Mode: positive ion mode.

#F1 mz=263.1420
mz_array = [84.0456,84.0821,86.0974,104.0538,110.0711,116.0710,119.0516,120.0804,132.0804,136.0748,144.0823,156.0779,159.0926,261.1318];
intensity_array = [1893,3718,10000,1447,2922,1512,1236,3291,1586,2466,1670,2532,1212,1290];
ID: Main product ions: 136.0748 C8H10NO+, 132.0804 C9H10N+, 116.0710 C5H10NO2+. Likely formula C11H22N2O3S ([M+H]+, ion C11H23N2O3S+). tR 177 s.

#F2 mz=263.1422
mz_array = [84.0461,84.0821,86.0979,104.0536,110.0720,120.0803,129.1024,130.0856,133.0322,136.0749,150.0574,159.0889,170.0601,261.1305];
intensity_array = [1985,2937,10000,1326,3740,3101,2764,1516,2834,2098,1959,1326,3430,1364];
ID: Likely formula C11H22N2O3S ([M+H]+, ion C11H23N2O3S+). Class: Carboxylic acids and derivatives. A better scan would help confirm this. (p = 0.89). tR 181 s.

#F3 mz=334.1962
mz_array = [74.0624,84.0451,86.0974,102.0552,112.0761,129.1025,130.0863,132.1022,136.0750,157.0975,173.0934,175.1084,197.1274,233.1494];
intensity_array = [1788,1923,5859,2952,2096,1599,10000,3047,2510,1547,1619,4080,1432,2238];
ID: Ion formula probably C14H28N3O6+. This ion alone may not settle the call. (p = 0.63). tR 177 s.

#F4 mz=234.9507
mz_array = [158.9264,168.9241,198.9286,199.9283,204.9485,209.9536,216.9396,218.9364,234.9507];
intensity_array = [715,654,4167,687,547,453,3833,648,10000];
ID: Reads as inorganic or metal-containing ion. (p = 0.80). tR 124 s.

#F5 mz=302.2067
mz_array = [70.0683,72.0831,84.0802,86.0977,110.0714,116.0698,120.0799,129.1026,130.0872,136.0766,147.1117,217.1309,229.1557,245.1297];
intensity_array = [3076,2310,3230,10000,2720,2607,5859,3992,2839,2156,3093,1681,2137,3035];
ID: Ion formula C14H28N3O4+; adduct and structure open. A better scan would help confirm this. tR 180 s.

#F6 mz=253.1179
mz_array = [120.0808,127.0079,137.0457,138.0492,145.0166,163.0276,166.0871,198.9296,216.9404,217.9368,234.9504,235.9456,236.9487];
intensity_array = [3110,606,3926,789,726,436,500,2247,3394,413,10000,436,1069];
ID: Ion formula probably C12H17N2O4+. Some main peaks are unassigned, so the spectrum may be mixed. tR 147 s.

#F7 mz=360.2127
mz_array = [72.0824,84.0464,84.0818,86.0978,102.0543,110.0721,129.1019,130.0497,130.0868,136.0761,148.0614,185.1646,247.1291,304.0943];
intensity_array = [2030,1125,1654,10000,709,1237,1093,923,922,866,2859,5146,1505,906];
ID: Ion formula C16H30N3O6+; adduct and structure open. A better scan would help confirm this. tR 169 s.

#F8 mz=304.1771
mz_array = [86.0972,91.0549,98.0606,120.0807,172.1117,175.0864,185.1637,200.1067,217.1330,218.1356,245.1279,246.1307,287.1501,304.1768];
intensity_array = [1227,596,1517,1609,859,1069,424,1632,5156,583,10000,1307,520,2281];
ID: Likely N=C(N)NCCCC1NC(=O)C(Cc2ccccc2)NC1=O or a close isomer (C15H21N5O2, [M+H]+). Class: Carboxylic acids and derivatives. (p = 0.75). tR 173 s.
Candidates for C15H21N5O2 [M+H]+, with the chance of each: 75% N=C(N)NCCCC1NC(=O)C(Cc2ccccc2)NC1=O | 25% something else

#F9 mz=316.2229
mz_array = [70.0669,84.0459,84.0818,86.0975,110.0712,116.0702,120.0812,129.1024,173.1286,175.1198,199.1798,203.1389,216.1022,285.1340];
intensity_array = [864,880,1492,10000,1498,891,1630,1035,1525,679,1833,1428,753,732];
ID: Ion formula C15H30N3O4+; adduct and structure open. A better scan would help confirm this. tR 184 s.

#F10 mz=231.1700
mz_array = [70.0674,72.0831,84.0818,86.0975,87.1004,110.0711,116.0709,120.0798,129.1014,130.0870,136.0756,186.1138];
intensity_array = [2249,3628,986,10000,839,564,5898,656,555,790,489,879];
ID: Ion formula C11H23N2O3+; adduct and structure open. A better scan would help confirm this. tR 171 s.

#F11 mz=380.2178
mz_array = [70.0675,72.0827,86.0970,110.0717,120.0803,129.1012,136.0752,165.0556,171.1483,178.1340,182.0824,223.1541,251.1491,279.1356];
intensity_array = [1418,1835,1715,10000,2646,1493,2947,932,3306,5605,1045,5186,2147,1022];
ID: Main product ions: 223.1541 C10H23O5+, 178.1340 C10H16N3+, 171.1483 C9H19N2O+, 110.0717 C5H8N3+. [M+H]+ of C19H29N3O5; a weak lead is Val-Val-Tyr, CC(C)C(N)C(=O)NC(C(=O)NC(Cc1ccc(O)cc1)C(=O)O)C(C)C or something close to it. Class: Polypeptides. (p = 0.52). tR 188 s.
Candidates for C19H29N3O5 [M+H]+, with the chance of each: 52% Val-Val-Tyr, CC(C)C(N)C(=O)NC(C(=O)NC(Cc1ccc(O)cc1)C(=O)O)C(C)C | 48% something else

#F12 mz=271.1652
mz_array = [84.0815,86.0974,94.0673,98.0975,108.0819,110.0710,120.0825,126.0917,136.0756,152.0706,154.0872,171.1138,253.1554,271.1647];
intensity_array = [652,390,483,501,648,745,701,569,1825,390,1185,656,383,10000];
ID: Ion formula probably C13H23N2O4+. A better scan would help confirm this. tR 186 s.

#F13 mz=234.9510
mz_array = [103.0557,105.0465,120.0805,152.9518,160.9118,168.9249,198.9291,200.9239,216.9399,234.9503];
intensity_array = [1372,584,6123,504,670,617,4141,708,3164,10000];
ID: Reads as inorganic or metal-containing ion. (p = 0.80). tR 135 s.

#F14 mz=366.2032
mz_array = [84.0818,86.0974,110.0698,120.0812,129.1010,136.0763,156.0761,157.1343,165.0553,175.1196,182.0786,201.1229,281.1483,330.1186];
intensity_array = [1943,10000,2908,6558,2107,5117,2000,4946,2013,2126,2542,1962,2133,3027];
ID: Ion formula C18H28N3O5+; adduct and structure open. A better scan would help confirm this. tR 192 s.

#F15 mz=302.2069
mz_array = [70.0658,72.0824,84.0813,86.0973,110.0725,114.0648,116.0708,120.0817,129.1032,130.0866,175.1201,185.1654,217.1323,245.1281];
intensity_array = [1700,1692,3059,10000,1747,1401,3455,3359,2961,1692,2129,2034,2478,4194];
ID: Likely formula C14H27N3O4 ([M+H]+, ion C14H28N3O4+). A better scan would help confirm this. (p = 0.92). tR 178 s.
Candidates for C14H27N3O4 [M+H]+, with the chance of each: 11% Ala-Leu-Val, CC(C)CC(NC(=O)C(C)N)C(=O)NC(C(=O)O)C(C)C | 10% Ala-Ile-Val, CCC(C)C(NC(=O)C(C)N)C(=O)NC(C(=O)O)C(C)C | 3% Leu-Ala-Val, CC(C)CC(N)C(=O)NC(C)C(=O)NC(C(=O)O)C(C)C | 76% something else

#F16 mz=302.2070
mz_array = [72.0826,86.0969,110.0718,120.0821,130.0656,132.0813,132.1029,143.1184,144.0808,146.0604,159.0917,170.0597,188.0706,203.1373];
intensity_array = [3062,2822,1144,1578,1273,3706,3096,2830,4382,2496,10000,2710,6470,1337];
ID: Peaks explained: 159.0917 C10H11N2+, 144.0808 C10H10N+. Ion formula probably C14H28N3O4+. (p = 0.69). tR 199 s.

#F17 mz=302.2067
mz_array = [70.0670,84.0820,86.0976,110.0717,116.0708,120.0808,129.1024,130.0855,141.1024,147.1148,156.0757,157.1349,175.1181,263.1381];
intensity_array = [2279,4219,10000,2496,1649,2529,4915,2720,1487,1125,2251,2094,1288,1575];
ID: Ion formula C14H28N3O4+; adduct and structure open. A better scan would help confirm this. tR 185 s.

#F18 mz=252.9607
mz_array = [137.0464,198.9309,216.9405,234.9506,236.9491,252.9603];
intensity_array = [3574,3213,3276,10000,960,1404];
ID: Reads as inorganic or metal-containing ion. (p = 0.80). tR 140 s.

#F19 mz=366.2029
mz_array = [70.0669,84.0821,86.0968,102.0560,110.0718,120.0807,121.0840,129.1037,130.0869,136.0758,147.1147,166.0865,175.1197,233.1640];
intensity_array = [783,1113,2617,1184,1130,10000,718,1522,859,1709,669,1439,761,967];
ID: Likely formula C18H27N3O5 ([M+H]+, ion C18H28N3O5+). Class: Polypeptides. (p = 0.95). tR 188 s.
Candidates for C18H27N3O5 [M+H]+, with the chance of each: 15% Leu-Phe-Ser, CC(C)CC(N)C(=O)NC(Cc1ccccc1)C(=O)NC(CO)C(=O)O | 4% Leu-Ser-Phe, CC(C)CC(N)C(=O)NC(CO)C(=O)NC(Cc1ccccc1)C(=O)O | 81% something else

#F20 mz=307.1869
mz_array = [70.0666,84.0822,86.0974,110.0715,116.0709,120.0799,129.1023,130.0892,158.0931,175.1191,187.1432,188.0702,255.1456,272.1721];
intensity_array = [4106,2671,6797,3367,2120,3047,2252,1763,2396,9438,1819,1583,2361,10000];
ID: By mass alone: 129.1023 C6H13N2O+, 116.0709 C5H10NO2+. tR 182 s.

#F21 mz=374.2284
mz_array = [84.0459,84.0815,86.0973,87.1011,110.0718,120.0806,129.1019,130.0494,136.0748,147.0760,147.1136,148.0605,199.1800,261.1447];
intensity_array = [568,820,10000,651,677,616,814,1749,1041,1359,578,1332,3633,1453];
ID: Fragment formulas: 261.1447 C11H21N2O5+, 199.1800 C11H23N2O+, 130.0494 C5H8NO3+, 86.0973 C5H12N+. [M+H]+ of C17H31N3O6; a weak lead is Leu-Ile-Glu, CCC(C)C(NC(=O)C(N)CC(C)C)C(=O)NC(CCC(=O)O)C(=O)O or something close to it. (p = 0.51). tR 180 s.

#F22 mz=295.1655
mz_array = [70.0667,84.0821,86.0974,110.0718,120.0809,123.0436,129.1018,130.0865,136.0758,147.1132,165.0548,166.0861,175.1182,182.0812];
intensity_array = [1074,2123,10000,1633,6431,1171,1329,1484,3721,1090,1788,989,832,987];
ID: Ion formula C15H23N2O4+; adduct and structure open. (p = 1.00). tR 176 s.

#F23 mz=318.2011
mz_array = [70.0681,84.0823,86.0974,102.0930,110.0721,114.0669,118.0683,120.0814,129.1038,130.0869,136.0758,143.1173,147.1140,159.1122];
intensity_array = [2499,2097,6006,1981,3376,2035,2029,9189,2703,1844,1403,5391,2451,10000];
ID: Likely formula C14H27N3O5 ([M+H]+, ion C14H28N3O5+). A better scan would help confirm this. (p = 0.81). tR 196 s.
Candidates for C14H27N3O5 [M+H]+, with the chance of each: 6% Ser-Val-Leu, CC(C)CC(NC(=O)C(NC(=O)C(N)CO)C(C)C)C(=O)O | 4% Ser-Val-Ile, CCC(C)C(NC(=O)C(NC(=O)C(N)CO)C(C)C)C(=O)O | 3% Ser-Leu-Val, CC(C)CC(NC(=O)C(N)CO)C(=O)NC(C(=O)O)C(C)C | 87% something else

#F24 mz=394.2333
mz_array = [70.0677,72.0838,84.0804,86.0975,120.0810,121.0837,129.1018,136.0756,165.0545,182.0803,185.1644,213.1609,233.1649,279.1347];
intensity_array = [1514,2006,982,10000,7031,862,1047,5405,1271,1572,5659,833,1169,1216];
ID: Ion formula C20H32N3O5+; adduct and structure open. Class: Polypeptides. (p = 0.99). tR 198 s.

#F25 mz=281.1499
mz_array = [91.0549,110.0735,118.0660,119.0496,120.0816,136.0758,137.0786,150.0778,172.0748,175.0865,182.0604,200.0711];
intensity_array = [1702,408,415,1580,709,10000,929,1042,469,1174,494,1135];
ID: [M+H]+ of C14H20N2O4; a weak lead is Tyrosyl-Valine, CC(C)C(NC(=O)C(N)Cc1ccc(O)cc1)C(=O)O or something close to it. Class: Carboxylic acids and derivatives. (p = 0.52). tR 156 s.
Candidates for C14H20N2O4 [M+H]+, with the chance of each: 52% Tyrosyl-Valine, CC(C)C(NC(=O)C(N)Cc1ccc(O)cc1)C(=O)O | 4% Val-Tyr, CC(C)C(N)C(=O)NC(Cc1ccc(O)cc1)C(=O)O | 44% something else

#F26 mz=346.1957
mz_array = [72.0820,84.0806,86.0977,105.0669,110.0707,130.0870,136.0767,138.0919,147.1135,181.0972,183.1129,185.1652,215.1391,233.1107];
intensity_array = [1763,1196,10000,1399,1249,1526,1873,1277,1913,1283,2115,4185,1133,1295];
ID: By mass alone: 110.0707 C5H8N3+, 84.0806 C5H10N+. tR 161 s.

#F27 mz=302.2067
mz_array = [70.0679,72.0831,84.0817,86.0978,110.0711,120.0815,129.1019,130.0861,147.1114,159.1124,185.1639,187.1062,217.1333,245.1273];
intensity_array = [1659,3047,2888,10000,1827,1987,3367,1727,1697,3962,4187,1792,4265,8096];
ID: Main product ions: 217.1333 C13H17N2O+, 185.1639 C10H21N2O+, 159.1124 C7H15N2O2+, 130.0861 C6H12NO2+, 129.1019 C6H13N2O+, 110.0711 C5H8N3+. Ion formula probably C14H28N3O4+. tR 171 s.

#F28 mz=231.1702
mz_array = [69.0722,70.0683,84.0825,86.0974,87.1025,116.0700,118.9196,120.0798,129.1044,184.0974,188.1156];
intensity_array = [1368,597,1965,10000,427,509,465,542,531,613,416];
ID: Ion formula C11H23N2O3+; adduct and structure open. A better scan would help confirm this. tR 161 s.

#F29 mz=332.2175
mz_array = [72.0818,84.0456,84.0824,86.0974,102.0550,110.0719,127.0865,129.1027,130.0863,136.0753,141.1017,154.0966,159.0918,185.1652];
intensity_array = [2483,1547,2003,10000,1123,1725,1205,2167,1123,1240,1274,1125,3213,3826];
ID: Likely formula C15H29N3O5 ([M+H]+, ion C15H30N3O5+). (p = 0.95). tR 171 s.

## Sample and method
Species: Mus musculus
Acquired on: maXis
Preparation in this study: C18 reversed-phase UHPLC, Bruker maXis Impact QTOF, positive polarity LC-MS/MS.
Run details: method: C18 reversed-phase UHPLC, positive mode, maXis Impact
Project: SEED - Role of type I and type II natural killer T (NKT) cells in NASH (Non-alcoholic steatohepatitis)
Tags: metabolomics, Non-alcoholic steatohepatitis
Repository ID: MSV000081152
